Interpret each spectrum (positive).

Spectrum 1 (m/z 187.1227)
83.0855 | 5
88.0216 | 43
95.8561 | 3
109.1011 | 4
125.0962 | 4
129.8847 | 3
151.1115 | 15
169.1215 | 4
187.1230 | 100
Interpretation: Low-mass fragments fit 109.1011 C8H13+. No confident formula. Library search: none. Eluted at 2.4 min.

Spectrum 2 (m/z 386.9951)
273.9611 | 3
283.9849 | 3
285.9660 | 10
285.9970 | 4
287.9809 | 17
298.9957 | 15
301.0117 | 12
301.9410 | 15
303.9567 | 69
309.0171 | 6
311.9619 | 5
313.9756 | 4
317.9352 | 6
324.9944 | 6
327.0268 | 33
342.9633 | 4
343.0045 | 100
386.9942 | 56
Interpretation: Neutral losses: CO2 to 343.0045. Tentative formulas, best first: C13H11N2O8S2+ (90% of fragment height). If right, neutral C13H10N2O8S2, [M+H]+. If C13H11N2O8S2+: main product ions: 343.0045 C12H11N2O6S2+, 327.0268 C12H11N2O7S+, 324.9944 C12H9N2O5S2+, 311.9619 C11H6NO6S2+, 309.0171 C12H9N2O6S+, 303.9567 C9H6NO7S2+, 301.0117 C10H9N2O7S+, 298.9957 C10H7N2O7S+, 287.9809 C9H6NO8S+. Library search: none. Eluted at 3.3 min.

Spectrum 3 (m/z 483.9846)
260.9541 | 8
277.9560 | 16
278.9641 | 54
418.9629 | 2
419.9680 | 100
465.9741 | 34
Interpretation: Reads as inorganic or metal-containing ion. Eluted at 3.3 min.

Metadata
Organism: Pseudomonas
MS platform: Q Exactive
Preparation in this study: Crude Pseudomonas extract fractionated by SPE (20-100%) and numbered chromatographic fractions; LC-MS/MS on a Q Exactive.
This injection: fraction: 20
Project: Fractions Pseudomonas
Repository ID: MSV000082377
